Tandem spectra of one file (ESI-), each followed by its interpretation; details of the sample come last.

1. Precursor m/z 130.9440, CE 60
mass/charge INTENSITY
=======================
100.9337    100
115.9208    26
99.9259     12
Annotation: Likely inorganic or metal-containing ion. RT 6.6 min.

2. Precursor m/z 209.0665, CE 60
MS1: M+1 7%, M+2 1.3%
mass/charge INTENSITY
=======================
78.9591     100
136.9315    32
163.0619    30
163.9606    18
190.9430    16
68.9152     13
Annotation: The ion is C7H13O7-. A better scan would help confirm this. Much of the strong signal is not assigned to this ion. RT 6.6 min.

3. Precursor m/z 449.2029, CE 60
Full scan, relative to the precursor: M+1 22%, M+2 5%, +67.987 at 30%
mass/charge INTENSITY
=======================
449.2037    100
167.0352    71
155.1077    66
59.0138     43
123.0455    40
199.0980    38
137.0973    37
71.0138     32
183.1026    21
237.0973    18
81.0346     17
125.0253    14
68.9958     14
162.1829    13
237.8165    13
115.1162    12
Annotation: Tentative composition C20H33O11-. A better scan would help confirm this. RT 6.6 min.
Assigned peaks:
  59.0138 C2H3O2-
  71.0138 C3H3O2-
  81.0346 C5H5O-
  123.0455 C7H7O2-
  125.0253 C6H5O3-
  137.0973 C9H13O-
  155.1077 C9H15O2-
  167.0352 C8H7O4-
  183.1026 C10H15O3-
  199.0980 C10H15O4-
  237.0973 C9H17O7-
  449.2037 precursor
Structure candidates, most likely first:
  CC(O)C=C=C1C(C)(C)CC(O)C(OC2OC(CO)C(O)C(O)C2O)C1(C)O as [M+HCOO]- 0.11
  CC(=O)C=CC1(O)C(C)C(OC2OC(CO)C(O)C(O)C2O)C(O)CC1(C)C as [M+HCOO]- 0.07
  C=CC(C)(CCC=CCO)OC1OC(COC2OCC(O)(CO)C2O)C(O)C(O)C1O as [M-H]- 0.03
  something else 0.79

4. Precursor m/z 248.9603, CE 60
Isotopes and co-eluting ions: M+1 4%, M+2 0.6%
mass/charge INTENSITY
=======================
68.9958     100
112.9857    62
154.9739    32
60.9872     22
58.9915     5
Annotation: Likely inorganic or metal-containing ion. RT 6.7 min.

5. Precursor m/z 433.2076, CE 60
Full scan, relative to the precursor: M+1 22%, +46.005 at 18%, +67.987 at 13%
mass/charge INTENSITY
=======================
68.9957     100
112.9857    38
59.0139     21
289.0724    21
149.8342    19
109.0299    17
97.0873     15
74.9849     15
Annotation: Tentative composition C20H33O10-. Another ion of the same compound would help confirm this. Much of the strong signal is not assigned to this ion. RT 6.7 min.

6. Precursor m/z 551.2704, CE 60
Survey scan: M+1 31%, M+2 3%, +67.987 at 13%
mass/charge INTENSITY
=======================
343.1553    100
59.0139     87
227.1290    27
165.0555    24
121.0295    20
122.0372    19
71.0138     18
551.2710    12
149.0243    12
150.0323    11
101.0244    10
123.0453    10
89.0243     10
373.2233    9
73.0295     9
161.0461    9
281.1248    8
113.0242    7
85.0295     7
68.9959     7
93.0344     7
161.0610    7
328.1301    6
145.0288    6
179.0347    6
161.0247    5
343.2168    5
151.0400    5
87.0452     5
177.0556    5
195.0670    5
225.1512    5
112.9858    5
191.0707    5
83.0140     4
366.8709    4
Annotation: Tentative composition C25H43O13-. RT 6.7 min.
Assigned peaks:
  59.0139 C2H3O2-
  71.0138 C3H3O2-
  73.0295 C3H5O2-
  83.0140 C4H3O2-
  85.0295 C4H5O2-
  87.0452 C4H7O2-
  89.0243 C3H5O3-
  93.0344 C6H5O-
  101.0244 C4H5O3-
  113.0242 C5H5O3-
  121.0295 C7H5O2-
  122.0372 C7H6O2-•
  123.0453 C7H7O2-
  145.0288 C9H5O2-
  149.0243 C8H5O3-
  150.0323 C8H6O3-•
  151.0400 C8H7O3-
  161.0247 C9H5O3-
  161.0461 C6H9O5-
  161.0610 C10H9O2-
  165.0555 C9H9O3-
  177.0556 C10H9O3-
  179.0347 C9H7O4-
  191.0707 C11H11O3-
  195.0670 C10H11O4-
  227.1290 C12H19O4-
  281.1248 C11H21O8-
  373.2233 C19H33O7- (C6H10O6 lost)
  551.2710 precursor

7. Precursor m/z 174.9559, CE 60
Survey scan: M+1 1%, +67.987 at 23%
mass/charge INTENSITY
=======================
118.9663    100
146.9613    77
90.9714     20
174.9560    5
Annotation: Reads as calcium adduct ion (CaC3H3O6-). RT 6.7 min.

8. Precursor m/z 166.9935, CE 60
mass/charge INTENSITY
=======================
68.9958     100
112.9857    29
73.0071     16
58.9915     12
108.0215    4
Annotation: [M-H]- of C3H2F6O, probably Hexafluoro-2-propanol, OC(C(F)(F)F)C(F)(F)F. RT 6.7 min.
Assigned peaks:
  68.9958 CF3- (C2HF3O lost)
Structure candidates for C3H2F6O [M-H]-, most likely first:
  Hexafluoro-2-propanol, OC(C(F)(F)F)C(F)(F)F 0.72
  something else 0.28

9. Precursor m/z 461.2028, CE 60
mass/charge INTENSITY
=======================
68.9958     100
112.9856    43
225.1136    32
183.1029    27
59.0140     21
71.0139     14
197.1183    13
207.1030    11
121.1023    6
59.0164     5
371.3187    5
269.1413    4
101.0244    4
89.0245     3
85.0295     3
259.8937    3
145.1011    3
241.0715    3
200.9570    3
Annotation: The ion is C21H33O11-. Much of the strong signal is not assigned to this ion. The spectrum may be mixed. RT 6.7 min.

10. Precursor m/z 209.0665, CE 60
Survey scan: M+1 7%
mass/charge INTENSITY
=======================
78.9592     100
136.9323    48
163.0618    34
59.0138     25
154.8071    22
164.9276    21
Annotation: The ion is C7H13O7-. Much of the strong signal is not assigned to this ion. RT 6.7 min.

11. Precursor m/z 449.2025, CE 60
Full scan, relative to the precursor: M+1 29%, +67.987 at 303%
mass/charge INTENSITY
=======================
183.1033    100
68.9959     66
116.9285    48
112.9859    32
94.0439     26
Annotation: Tentative composition C20H33O11-. Much of the strong signal is not assigned to this ion. RT 6.8 min.

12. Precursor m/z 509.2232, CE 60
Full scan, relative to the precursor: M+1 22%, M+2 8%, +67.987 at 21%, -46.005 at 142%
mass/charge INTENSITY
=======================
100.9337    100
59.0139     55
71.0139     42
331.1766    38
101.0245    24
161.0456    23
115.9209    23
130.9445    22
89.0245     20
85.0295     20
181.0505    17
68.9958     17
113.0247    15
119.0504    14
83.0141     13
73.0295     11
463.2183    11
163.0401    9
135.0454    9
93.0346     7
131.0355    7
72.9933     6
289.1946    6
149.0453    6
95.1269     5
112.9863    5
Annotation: The ion is C22H37O13-. RT 6.8 min.
Assigned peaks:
  59.0139 C2H3O2-
  71.0139 C3H3O2-
  72.9933 C2HO3-
  73.0295 C3H5O2-
  83.0141 C4H3O2-
  85.0295 C4H5O2-
  89.0245 C3H5O3-
  93.0346 C6H5O-
  101.0245 C4H5O3-
  113.0247 C5H5O3-
  119.0504 C8H7O-
  131.0355 C5H7O4-
  135.0454 C8H7O2-
  149.0453 C5H9O5-
  161.0456 C6H9O5-
  163.0401 C9H7O3-
  181.0505 C9H9O4-
  331.1766 C16H27O7- (C6H10O6 lost)
  463.2183 C21H35O11- (CH2O2 lost)

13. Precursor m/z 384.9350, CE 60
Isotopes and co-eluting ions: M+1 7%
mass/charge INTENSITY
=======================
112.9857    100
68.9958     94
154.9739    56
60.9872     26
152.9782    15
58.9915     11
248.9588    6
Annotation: Likely inorganic or metal-containing ion. RT 6.8 min.

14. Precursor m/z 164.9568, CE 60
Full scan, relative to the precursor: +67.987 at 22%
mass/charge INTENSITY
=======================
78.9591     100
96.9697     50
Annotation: Tentatively dihydroxymethyl dihydrogen phosphate, O=P(O)(O)OC(O)O (CH5O6P, [M+Na-2H]-). Another ion of the same compound would help confirm this. RT 6.8 min.
Assigned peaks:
  78.9591 O3P- (CH3NaO3 lost)
  96.9697 H2O4P- (CHNaO2 lost)

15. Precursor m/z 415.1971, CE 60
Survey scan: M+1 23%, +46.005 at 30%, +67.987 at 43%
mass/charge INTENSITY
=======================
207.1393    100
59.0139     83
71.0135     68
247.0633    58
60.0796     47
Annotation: Tentative composition C20H31O9-. RT 6.8 min.
Assigned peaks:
  59.0139 C2H3O2-
  71.0135 C3H3O2-
  207.1393 C13H19O2-

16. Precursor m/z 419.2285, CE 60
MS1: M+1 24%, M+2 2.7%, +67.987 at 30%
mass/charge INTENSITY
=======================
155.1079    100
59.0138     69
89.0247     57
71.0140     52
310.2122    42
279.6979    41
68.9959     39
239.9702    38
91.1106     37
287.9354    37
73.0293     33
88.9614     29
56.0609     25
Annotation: Tentative composition C20H35O9-. A better scan would help confirm this. RT 6.8 min.
Assigned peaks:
  59.0138 C2H3O2-
  71.0140 C3H3O2-
  73.0293 C3H5O2-
  89.0247 C3H5O3-
  155.1079 C9H15O2-

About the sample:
Sample origin: Quercus ilex
Mass spectrometer: Thermo Q Exactive Orbitrap
This injection: method: negative mode; time: day 12; treatment: control (watered, not inoculated); material: leaf; chromatography: Reversed phase; ACQUITY UPLC BEH C18 (100 x 2.1mm,1.7um)
Study: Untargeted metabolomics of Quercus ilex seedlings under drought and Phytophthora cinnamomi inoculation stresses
